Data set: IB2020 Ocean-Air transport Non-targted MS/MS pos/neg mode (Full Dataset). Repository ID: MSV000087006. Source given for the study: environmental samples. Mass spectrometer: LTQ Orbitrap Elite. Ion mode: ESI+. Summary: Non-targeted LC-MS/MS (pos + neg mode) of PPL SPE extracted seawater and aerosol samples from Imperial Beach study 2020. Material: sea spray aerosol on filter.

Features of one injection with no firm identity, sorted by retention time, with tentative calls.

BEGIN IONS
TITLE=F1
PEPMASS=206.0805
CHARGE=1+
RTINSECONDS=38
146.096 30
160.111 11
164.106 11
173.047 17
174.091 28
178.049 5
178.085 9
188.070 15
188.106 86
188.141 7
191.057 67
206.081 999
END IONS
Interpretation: Ion formula C11H12NO3+; adduct and structure open.
Annotated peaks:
  173.047 C10H7NO2+•
  178.049 C9H8NO3+ loss of C2H4
  178.085 C10H12NO2+ loss of CO
  188.070 C11H10NO2+ loss of H2O
  191.057 C10H9NO3+•
  206.081 C11H12NO3+ precursor

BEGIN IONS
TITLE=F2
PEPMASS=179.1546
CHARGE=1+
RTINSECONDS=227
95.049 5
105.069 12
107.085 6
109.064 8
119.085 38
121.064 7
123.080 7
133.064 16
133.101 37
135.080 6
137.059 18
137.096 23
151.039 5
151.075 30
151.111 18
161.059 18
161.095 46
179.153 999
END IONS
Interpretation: By mass alone: 133.101 C10H13+, 119.085 C9H11+, 107.085 C8H11+, 105.069 C8H9+. No confident formula. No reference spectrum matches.

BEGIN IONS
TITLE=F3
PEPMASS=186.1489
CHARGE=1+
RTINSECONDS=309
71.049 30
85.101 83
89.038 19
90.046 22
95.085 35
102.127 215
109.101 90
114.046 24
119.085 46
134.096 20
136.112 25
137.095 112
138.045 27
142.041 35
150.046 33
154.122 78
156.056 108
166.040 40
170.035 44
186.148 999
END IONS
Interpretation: C10H20NO2+; most likely C10H19NO2 as [M+H]+. No structure assigned.
Annotated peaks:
  71.049 C4H7O+
  85.101 C6H13+
  89.038 C7H5+ loss of C3H15NO2
  90.046 C7H6+•
  95.085 C7H11+ loss of C3H9NO2
  102.127 C6H16N+ loss of C4H4O2
  109.101 C8H13+ loss of C2H7NO2
  119.085 C9H11+ loss of CH9NO2
  134.096 C9H12N+ loss of CH8O2
  136.112 C9H14N+ loss of CH6O2
  137.095 C9H13O+ loss of CH7NO
  154.122 C9H16NO+ loss of CH4O
  186.148 C10H20NO2+ precursor

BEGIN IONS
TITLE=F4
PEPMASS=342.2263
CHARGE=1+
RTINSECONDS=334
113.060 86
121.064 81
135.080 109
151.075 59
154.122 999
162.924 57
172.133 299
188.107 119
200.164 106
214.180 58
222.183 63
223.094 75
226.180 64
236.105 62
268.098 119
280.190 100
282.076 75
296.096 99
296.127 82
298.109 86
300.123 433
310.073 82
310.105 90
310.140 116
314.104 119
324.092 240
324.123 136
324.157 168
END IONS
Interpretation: C18H32NO5+; most likely C18H31NO5 as [M+H]+. No structure assigned. This scan alone may not settle the call.
Annotated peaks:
  113.060 C6H9O2+
  121.064 C8H9O+
  135.080 C9H11O+
  151.075 C9H11O2+
  154.122 C9H16NO+
  172.133 C9H18NO2+
  200.164 C11H22NO2+
  280.190 C16H26NO3+ loss of C2H6O2
Candidates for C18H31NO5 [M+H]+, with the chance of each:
  O=C(O)CCCCCCCC(=O)NCC1(CC(=O)O)CCCCC1 (in silico), p=11%
  something else, p=89%

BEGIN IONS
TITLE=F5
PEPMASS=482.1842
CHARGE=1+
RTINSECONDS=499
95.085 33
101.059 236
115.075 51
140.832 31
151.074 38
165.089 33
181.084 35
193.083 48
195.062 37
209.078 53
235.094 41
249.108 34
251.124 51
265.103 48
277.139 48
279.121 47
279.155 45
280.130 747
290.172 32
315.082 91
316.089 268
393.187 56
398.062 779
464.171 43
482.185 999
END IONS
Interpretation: By mass alone: 115.075 C6H11O2+, 101.059 C5H9O2+. No confident formula. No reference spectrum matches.

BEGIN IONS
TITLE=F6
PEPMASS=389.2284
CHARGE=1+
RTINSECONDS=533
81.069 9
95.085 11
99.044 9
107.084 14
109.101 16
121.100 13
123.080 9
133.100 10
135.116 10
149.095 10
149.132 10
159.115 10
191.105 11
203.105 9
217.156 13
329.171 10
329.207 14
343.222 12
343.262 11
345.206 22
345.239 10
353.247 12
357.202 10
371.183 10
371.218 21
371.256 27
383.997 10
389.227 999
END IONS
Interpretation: C21H34NaO5+; most likely C21H34O5 as [M+Na]+. No structure assigned.
Annotated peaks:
  81.069 C6H9+
  95.085 C7H11+
  99.044 C5H7O2+
  107.084 C8H11+
  109.101 C8H13+
  121.100 C9H13+
  123.080 C8H11O+
  133.100 C10H13+
  135.116 C10H15+
  149.095 C10H13O+
  149.132 C11H17+
  159.115 C12H15+
  191.105 C12H15O2+
  217.156 C13H22NaO+
  329.171 C18H26NaO4+ loss of C3H8O
  329.207 C19H30NaO3+ loss of C2H4O2
  343.222 C20H32NaO3+ loss of CH2O2
  345.239 C20H34NaO3+ loss of CO2
  357.202 C20H30NaO4+ loss of CH4O
  371.218 C21H32NaO4+ loss of H2O
  389.227 C21H34NaO5+ precursor

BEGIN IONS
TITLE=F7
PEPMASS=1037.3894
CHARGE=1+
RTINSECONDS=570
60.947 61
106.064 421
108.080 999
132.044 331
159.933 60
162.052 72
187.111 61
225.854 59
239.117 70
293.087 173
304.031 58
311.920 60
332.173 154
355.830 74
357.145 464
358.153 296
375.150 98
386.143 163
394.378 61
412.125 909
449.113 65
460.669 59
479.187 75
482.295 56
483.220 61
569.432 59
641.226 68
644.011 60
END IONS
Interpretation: C58H51F6N8O4+; most likely C29H25F3N4O2 as [2M+H]+. No structure assigned. Another ion of the same compound would help confirm this.
Annotated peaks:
  106.064 C7H8N+
  108.080 C7H10N+
  132.044 C8H6NO+
  293.087 C18H11F2N2+
  358.153 C22H20N3O2+

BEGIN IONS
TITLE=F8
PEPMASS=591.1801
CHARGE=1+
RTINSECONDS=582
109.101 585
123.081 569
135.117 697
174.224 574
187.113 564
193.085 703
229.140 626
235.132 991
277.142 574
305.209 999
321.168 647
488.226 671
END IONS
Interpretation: Tentative composition C29H25F6N4O3+. Another ion of the same compound would help confirm this.
Annotated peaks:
  109.101 C8H13+
  187.113 C10H16FO2+
  193.085 C11H13O3+
  235.132 C14H19O3+
  277.142 C14H19N3O3+•
  321.168 C19H22F3N+•
